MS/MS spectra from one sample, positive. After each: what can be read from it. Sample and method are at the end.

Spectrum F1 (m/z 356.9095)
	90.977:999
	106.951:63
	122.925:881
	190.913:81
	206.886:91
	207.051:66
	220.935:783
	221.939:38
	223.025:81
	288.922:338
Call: Likely inorganic or metal-containing ion. RT = 0.6 min

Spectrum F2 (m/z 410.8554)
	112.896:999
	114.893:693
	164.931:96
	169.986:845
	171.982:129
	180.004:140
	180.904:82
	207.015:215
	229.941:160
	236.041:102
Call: Likely inorganic or metal-containing ion. RT = 0.6 min

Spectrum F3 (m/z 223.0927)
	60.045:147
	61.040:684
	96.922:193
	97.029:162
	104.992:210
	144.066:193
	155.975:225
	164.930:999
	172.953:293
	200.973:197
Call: Ion C7H15N2O6+, likely [M+H]+ of C7H14N2O6; structure open. Much of the strong signal is not assigned to this ion. RT = 0.8 min

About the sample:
Source: Rattus norvegicus
Mass spectrometer: Q Exactive
Sample: sex: female
Dataset: Nicotine Feeding Response Metabolomics
